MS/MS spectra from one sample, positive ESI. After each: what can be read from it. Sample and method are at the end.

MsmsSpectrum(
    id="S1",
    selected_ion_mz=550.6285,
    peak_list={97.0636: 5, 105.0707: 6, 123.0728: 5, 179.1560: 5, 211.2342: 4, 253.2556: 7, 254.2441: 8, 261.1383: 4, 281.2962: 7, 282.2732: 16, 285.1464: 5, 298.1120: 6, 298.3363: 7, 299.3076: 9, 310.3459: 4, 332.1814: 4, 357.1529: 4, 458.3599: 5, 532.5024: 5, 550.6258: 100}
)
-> Ion formula probably C38H80N+. It comes off at 581 s.

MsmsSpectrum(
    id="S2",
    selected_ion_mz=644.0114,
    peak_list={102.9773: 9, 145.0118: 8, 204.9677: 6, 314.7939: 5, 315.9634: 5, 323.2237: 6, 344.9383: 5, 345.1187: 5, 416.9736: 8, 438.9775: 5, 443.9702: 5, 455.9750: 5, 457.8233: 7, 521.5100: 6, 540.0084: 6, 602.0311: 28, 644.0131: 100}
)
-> Likely inorganic or metal-containing ion. It comes off at 823 s.

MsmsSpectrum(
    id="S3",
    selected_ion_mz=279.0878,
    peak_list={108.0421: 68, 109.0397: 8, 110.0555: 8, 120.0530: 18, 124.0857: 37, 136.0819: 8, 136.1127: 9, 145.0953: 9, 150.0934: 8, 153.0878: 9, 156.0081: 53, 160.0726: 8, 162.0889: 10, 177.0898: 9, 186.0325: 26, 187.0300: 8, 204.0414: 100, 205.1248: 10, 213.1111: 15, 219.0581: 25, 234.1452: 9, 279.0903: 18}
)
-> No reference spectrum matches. Formula: undetermined. By mass alone: 109.0397 C5H5N2O+. It comes off at 138 s.

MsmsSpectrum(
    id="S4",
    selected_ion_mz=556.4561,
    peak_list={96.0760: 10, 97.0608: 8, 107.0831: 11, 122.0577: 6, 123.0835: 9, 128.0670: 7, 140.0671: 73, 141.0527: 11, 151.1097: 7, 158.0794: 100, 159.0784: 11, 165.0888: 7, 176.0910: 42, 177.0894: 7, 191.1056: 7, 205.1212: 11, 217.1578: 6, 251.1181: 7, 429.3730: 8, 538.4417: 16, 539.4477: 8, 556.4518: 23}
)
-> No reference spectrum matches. Formula: undetermined. It comes off at 526 s.

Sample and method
Sample origin: Atta texana
MS platform: maXis
Material: fungus garden
Method: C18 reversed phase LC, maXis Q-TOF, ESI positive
Extract: dichloromethane-methanol (2:1)
Setting: fungus garden layer C
Project: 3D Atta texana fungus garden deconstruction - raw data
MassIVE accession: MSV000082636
